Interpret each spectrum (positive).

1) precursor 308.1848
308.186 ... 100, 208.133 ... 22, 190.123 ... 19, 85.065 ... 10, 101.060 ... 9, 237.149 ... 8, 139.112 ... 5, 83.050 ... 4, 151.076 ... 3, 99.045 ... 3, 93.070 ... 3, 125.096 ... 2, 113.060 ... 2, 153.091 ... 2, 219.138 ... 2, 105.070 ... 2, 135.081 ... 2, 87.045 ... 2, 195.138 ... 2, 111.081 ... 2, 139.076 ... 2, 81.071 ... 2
Ion formula probably C17H26NO4+. This scan alone may not settle the call. RT = 216 s.
Peak formulas, by exact mass: 308.186: C17H26NO4+ precursor | 237.149: C14H21O3+ | 219.138: C14H19O2+ | 208.133: C12H18NO2+ | 195.138: C12H19O2+ | 190.123: C12H16NO+ | 153.091: C9H13O2+ | 151.076: C9H11O2+ | 139.112: C9H15O+ | 139.076: C8H11O2+ | 135.081: C9H11O+ | 125.096: C8H13O+ | 113.060: C6H9O2+ | 111.081: C7H11O+ | 105.070: C8H9+ | 101.060: C5H9O2+ | 99.045: C5H7O2+ | 93.070: C7H9+ | 87.045: C4H7O2+ | 85.065: C5H9O+ | 83.050: C5H7O+ | 81.071: C6H9+

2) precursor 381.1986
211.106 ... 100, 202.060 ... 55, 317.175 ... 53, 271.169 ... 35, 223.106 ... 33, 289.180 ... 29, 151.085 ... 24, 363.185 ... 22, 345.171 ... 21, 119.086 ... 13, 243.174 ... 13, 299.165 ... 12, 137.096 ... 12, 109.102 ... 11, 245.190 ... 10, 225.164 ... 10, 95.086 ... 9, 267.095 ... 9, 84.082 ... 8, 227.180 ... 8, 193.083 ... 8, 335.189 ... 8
By mass alone: 137.096 C9H13O+, 119.086 C9H11+, 109.102 C8H13+, 95.086 C7H11+, 84.082 C5H10N+. RT = 217 s

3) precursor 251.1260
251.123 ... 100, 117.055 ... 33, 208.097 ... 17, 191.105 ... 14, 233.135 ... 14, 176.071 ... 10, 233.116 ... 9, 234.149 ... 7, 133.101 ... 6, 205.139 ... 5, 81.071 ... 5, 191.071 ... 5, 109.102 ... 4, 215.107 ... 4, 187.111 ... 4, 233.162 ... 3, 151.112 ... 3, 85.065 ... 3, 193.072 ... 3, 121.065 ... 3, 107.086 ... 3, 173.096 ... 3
Neutral losses: H2O to 233.116, C2H4O2 to 191.105, CH2O2 + H2O to 187.111. By mass alone: 151.112 C10H15O+, 117.055 C5H9O3+, 109.102 C8H13+, 107.086 C8H11+, 85.065 C5H9O+, 81.071 C6H9+. RT = 218 s

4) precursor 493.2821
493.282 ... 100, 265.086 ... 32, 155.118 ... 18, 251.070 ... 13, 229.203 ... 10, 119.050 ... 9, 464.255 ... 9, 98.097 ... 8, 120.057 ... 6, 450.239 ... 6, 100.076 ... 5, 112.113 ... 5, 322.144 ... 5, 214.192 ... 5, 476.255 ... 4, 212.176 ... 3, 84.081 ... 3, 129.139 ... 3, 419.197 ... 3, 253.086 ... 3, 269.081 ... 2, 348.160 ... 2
[M+H]+ of C28H36N4O4; a weak lead is O=C1C2c3cc(ccc3OC2c2ccc(O)cc2)C2CC(O)=NCCCN1CCCCNCCCN2 or something close to it. Class: 2-arylbenzofuran flavonoids. RT = 221 s.
Candidates for C28H36N4O4 [M+H]+, with the chance of each: 35% O=C1C2c3cc(ccc3OC2c2ccc(O)cc2)C2CC(O)=NCCCN1CCCCNCCCN2 | 12% O=C1CC2NCCCNCCCCN(CCCN1)C(=O)C=Cc1ccc(O)c(c1)Oc1ccc2cc1 | 11% O=C1CC2NCCCNCCCCN(CCCN1)C(=O)C1c3c(cccc32)OC1c1ccc(O)cc1 | 6% O=C1CC2NCCCCNCCCN(CCCN1)C(=O)C1c3cc2ccc3OC1c1ccc(O)cc1 | 36% not listed
Peak formulas, by exact mass: 493.282: C28H37N4O4+ precursor | 476.255: C28H34N3O4+ | 464.255: C27H34N3O4+ | 450.239: C26H32N3O4+ | 419.197: C25H27N2O4+ | 348.160: C22H22NO3+ | 322.144: C20H20NO3+ | 269.081: C16H13O4+ | 265.086: C17H13O3+ | 253.086: C16H13O3+ | 251.070: C16H11O3+ | 229.203: C11H25N4O+ | 214.192: C11H24N3O+ | 212.176: C11H22N3O+ | 155.118: C8H15N2O+ | 129.139: C7H17N2+ | 120.057: C8H8O+• | 119.050: C8H7O+ | 112.113: C7H14N+ | 100.076: C5H10NO+ | 98.097: C6H12N+ | 84.081: C5H10N+

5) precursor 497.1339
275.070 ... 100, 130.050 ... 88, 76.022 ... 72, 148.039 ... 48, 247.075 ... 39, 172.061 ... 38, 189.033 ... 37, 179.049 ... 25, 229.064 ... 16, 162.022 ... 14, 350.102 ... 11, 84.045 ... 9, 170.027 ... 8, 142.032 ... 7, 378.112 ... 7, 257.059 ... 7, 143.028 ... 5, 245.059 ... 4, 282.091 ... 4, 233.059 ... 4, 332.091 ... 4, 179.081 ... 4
Likely formula C20H24N4O9S ([M+H]+, ion C20H25N4O9S+). Class: Carboxylic acids and derivatives. RT = 221 s.
Peak formulas, by exact mass: 378.112: C17H20N3O5S+ | 350.102: C12H20N3O7S+ | 282.091: C12H16N3O3S+ | 172.061: C7H10NO4+ | 170.027: C7H8NO2S+ | 162.022: C5H8NO3S+ | 148.039: C8H6NO2+ | 143.028: C5H7N2OS+ | 142.032: C6H8NOS+ | 130.050: C5H8NO3+ | 84.045: C4H6NO+ | 76.022: C2H6NS+

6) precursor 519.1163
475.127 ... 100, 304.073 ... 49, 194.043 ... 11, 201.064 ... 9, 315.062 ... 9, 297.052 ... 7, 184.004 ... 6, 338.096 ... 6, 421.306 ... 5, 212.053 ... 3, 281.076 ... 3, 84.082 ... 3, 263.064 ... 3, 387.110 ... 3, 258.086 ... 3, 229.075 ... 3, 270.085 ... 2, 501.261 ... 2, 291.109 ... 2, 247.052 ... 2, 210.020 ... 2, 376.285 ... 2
Likely formula C20H24N4O9S ([M+Na]+, ion C20H24N4NaO9S+). Class: Carboxylic acids and derivatives. This ion alone may not settle the call. RT = 222 s.
Peak formulas, by exact mass: 475.127: C19H24N4NaO7S+ | 201.064: C9H10N2NaO2+ | 194.043: C7H9NNaO4+

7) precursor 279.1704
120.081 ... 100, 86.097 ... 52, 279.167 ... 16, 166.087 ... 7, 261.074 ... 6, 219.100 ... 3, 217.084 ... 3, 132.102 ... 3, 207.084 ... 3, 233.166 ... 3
[M+H]+ of C15H22N2O3; a weak lead is H-Phe-Leu-OH, CC(C)CC(NC(=O)C(N)Cc1ccccc1)C(=O)O or something close to it. Class: Carboxylic acids and derivatives. RT = 225 s.
Peak formulas, by exact mass: 166.087: C9H12NO2+ | 120.081: C8H10N+ | 86.097: C5H12N+

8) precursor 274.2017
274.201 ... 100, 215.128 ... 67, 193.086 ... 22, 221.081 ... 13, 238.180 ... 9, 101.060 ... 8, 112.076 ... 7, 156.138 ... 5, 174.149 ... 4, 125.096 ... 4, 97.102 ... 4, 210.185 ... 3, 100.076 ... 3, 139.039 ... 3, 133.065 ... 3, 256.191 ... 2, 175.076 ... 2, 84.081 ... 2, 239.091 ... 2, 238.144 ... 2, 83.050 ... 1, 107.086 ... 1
Ion formula probably C14H28NO4+. RT = 226 s.
Peak formulas, by exact mass: 274.201: C14H28NO4+ precursor | 238.180: C14H24NO2+ | 215.128: C11H19O4+ | 210.185: C13H24NO+ | 174.149: C9H20NO2+ | 156.138: C9H18NO+ | 139.039: C7H7O3+ | 125.096: C8H13O+ | 112.076: C6H10NO+ | 101.060: C5H9O2+ | 100.076: C5H10NO+ | 97.102: C7H13+

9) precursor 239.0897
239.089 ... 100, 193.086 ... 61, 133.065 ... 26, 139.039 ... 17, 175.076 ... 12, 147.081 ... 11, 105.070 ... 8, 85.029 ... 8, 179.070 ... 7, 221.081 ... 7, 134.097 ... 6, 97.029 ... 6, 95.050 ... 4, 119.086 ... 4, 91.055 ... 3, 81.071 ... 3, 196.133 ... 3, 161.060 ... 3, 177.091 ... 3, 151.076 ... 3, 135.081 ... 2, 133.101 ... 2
Ion formula probably C10H16NaO5+. This ion alone may not settle the call. RT = 226 s

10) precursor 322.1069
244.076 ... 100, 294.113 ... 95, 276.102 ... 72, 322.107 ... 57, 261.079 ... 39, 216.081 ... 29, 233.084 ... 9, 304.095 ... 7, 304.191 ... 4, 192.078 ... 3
Tentative formulas, best first: C19H16NO4+ (score 0.69, explains 85%); C11H20N3O6S+ (score 0.30, explains 79%). If right, neutral C19H15NO4, [M+H]+. If C19H16NO4+: fragment formulas: 294.113 C18H16NO3+, 276.102 C18H14NO2+, 244.076 C17H10NO+, 216.081 C16H10N+. Neutral losses: CO to 294.113, CH2O2 to 276.102. RT = 228 s

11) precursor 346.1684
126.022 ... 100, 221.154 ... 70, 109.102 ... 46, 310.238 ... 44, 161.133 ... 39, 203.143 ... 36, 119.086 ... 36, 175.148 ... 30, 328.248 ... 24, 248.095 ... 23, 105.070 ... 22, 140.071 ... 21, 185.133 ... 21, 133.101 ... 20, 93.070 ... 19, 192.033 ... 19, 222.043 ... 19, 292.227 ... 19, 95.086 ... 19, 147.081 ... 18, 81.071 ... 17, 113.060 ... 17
Tentatively the lipid FA 14:3;O amide of taurine (C16H27NO5S, [M+H]+). RT = 229 s.
Peak formulas, by exact mass: 248.095: C10H18NO4S+ | 222.043: C7H12NO5S+ | 221.154: C14H21O2+ | 203.143: C14H19O+ | 192.033: C6H10NO4S+ | 185.133: C14H17+ | 175.148: C13H19+ | 161.133: C12H17+ | 147.081: C10H11O+ | 140.071: C7H10NO2+ | 133.101: C10H13+ | 126.022: C2H8NO3S+ | 119.086: C9H11+ | 113.060: C6H9O2+ | 109.102: C8H13+ | 105.070: C8H9+ | 95.086: C7H11+ | 93.070: C7H9+ | 81.071: C6H9+

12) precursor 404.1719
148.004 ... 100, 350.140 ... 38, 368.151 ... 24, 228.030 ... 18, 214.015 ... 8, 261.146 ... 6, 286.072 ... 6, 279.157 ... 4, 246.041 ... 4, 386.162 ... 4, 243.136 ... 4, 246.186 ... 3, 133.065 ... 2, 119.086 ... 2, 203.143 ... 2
Tentative formulas, best first: C16H31NNaO7S+ (score 0.18, explains 97%). Neutral losses: 2 H2O to 368.151, 3 H2O to 350.140. RT = 229 s

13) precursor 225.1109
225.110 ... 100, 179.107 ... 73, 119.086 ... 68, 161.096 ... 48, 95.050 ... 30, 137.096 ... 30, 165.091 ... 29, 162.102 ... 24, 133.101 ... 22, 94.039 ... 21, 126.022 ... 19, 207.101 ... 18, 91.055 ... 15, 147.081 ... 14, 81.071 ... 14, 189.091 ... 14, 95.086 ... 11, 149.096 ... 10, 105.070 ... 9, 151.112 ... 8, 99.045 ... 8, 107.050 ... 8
Neutral losses: H2O to 207.101, 2 H2O to 189.091, CH2O2 to 179.107, CH2O2 + H2O to 161.096. By mass alone: 133.101 C10H13+, 119.086 C9H11+, 107.050 C7H7O+, 105.070 C8H9+, 99.045 C5H7O2+, 95.086 C7H11+, 95.050 C6H7O+, 94.039 C4H4N3+, 91.055 C7H7+, 81.071 C6H9+. Possible markers: 91.055 (benzyl or tropylium). RT = 229 s

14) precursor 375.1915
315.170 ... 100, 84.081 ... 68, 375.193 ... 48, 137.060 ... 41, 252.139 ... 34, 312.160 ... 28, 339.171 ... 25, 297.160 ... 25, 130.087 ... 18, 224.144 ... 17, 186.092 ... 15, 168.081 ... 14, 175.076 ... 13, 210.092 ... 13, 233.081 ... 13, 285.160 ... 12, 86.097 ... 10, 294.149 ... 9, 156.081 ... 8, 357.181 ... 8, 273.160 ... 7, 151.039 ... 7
Likely formula C20H26N2O5 ([M+H]+, ion C20H27N2O5+). RT = 230 s.
Peak formulas, by exact mass: 375.193: C20H27N2O5+ precursor | 357.181: C20H25N2O4+ | 339.171: C20H23N2O3+ | 315.170: C18H23N2O3+ | 312.160: C19H22NO3+ | 297.160: C18H21N2O2+ | 294.149: C19H20NO2+ | 285.160: C17H21N2O2+ | 273.160: C16H21N2O2+ | 252.139: C17H18NO+ | 233.081: C13H13O4+ | 224.144: C16H18N+ | 210.092: C14H12NO+ | 186.092: C12H12NO+ | 175.076: C11H11O2+ | 168.081: C12H10N+ | 156.081: C11H10N+ | 151.039: C8H7O3+ | 137.060: C8H9O2+ | 130.087: C6H12NO2+ | 86.097: C5H12N+ | 84.081: C5H10N+

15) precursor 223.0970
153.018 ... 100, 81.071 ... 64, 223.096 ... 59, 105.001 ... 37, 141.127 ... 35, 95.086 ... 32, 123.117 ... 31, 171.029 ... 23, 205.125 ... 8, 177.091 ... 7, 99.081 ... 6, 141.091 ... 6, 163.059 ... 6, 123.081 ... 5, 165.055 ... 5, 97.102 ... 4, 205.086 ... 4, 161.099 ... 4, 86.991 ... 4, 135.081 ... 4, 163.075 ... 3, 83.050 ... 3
Likely formula C12H14O4 ([M+H]+, ion C12H15O4+). RT = 230 s.
Peak formulas, by exact mass: 223.096: C12H15O4+ precursor | 205.086: C12H13O3+ | 177.091: C11H13O2+ | 165.055: C9H9O3+ | 153.018: C7H5O4+ | 141.091: C8H13O2+ | 123.117: C9H15+ | 123.081: C8H11O+ | 99.081: C6H11O+ | 95.086: C7H11+ | 81.071: C6H9+

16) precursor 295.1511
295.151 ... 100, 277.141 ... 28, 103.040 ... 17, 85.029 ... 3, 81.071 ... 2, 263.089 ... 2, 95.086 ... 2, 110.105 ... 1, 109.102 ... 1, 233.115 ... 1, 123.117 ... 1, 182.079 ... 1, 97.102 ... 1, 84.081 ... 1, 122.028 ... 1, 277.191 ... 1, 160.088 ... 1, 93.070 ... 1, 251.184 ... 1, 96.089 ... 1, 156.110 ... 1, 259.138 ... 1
Tentative formulas, best first: C11H23N2O7+ (score 0.72, explains 72%); C14H24NaO5+ (score 0.09, explains 65%). If right, neutral C11H22N2O7, [M+H]+. If C11H23N2O7+: assigned ions: 277.141 C11H21N2O6+, 233.115 C9H17N2O5+, 123.117 C9H15+, 109.102 C8H13+, 103.040 C4H7O3+, 95.086 C7H11+, 85.029 C4H5O2+, 81.071 C6H9+. Neutral losses: H2O to 277.141. RT = 232 s

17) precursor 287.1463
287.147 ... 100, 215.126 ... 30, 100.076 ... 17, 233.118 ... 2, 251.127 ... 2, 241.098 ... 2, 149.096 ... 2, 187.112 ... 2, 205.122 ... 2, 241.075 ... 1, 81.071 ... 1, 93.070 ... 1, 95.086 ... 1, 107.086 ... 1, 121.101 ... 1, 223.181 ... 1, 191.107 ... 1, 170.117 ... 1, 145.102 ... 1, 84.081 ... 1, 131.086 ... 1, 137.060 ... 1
By mass alone: 149.096 C10H13O+. RT = 233 s

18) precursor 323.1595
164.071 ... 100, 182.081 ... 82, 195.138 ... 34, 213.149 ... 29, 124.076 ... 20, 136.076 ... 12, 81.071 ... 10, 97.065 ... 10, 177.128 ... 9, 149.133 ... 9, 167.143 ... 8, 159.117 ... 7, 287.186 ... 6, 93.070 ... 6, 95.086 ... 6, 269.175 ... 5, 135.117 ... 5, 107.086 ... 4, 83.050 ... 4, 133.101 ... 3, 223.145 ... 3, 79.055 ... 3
Ion formula probably C16H23N2O5+. This scan alone may not settle the call. RT = 236 s.
Peak formulas, by exact mass: 213.149: C12H21O3+ | 195.138: C12H19O2+ | 182.081: C9H12NO3+ | 177.128: C12H17O+ | 167.143: C11H19O+ | 164.071: C9H10NO2+ | 159.117: C12H15+ | 149.133: C11H17+ | 136.076: C8H10NO+ | 135.117: C10H15+ | 124.076: C7H10NO+ | 107.086: C8H11+ | 97.065: C6H9O+ | 95.086: C7H11+ | 93.070: C7H9+ | 81.071: C6H9+

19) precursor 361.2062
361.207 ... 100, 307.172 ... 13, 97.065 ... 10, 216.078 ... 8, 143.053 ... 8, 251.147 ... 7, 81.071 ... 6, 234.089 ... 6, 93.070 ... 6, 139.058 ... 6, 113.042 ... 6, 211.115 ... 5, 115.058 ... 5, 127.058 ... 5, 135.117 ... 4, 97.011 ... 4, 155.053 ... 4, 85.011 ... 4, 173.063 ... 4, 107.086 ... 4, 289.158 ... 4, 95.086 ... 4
By mass alone: 135.117 C10H15+, 107.086 C8H11+, 97.065 C6H9O+, 95.086 C7H11+, 93.070 C7H9+, 81.071 C6H9+. RT = 236 s

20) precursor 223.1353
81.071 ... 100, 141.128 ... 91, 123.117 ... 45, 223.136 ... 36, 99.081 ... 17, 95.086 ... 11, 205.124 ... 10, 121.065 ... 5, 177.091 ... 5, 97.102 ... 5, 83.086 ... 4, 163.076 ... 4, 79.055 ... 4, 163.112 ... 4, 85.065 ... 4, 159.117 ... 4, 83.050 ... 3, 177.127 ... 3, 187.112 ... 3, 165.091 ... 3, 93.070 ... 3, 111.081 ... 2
Neutral losses: H2O to 205.124. By mass alone: 99.081 C6H11O+, 95.086 C7H11+, 81.071 C6H9+. RT = 238 s

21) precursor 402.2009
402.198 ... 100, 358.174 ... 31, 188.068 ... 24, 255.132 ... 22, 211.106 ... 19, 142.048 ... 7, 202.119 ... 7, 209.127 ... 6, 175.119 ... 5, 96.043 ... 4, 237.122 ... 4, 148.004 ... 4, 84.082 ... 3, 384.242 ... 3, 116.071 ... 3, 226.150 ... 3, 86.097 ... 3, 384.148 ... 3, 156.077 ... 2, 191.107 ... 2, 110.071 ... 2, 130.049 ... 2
By mass alone: 156.077 C6H10N3O2+, 130.049 C5H8NO3+, 116.071 C5H10NO2+, 110.071 C5H8N3+, 86.097 C5H12N+, 84.082 C5H10N+. RT = 238 s

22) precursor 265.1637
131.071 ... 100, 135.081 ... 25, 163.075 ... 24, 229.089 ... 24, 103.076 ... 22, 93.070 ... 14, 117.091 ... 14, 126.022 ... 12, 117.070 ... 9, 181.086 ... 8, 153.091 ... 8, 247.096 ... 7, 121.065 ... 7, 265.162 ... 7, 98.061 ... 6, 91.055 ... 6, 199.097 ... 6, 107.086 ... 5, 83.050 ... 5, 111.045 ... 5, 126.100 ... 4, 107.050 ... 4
Likely formula C12H24O6 ([M+H]+, ion C12H25O6+). This scan alone may not settle the call. RT = 240 s.
Peak formulas, by exact mass: 265.162: C12H25O6+ precursor | 199.097: C10H15O4+ | 181.086: C10H13O3+ | 163.075: C10H11O2+ | 153.091: C9H13O2+ | 135.081: C9H11O+ | 131.071: C6H11O3+ | 121.065: C8H9O+ | 117.091: C6H13O2+ | 117.070: C9H9+ | 111.045: C6H7O2+ | 107.086: C8H11+ | 107.050: C7H7O+ | 103.076: C5H11O2+ | 93.070: C7H9+ | 91.055: C7H7+ | 83.050: C5H7O+

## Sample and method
Sample origin: Mus musculus
Mass spectrometer: Q Exactive
Study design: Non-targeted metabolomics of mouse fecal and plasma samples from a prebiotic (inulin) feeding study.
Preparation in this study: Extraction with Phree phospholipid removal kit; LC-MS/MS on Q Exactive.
This injection: treatment: inulin prebiotic; extract: Phree phospholipid removal kit
Title: Plasma and Fecal Samples
Repository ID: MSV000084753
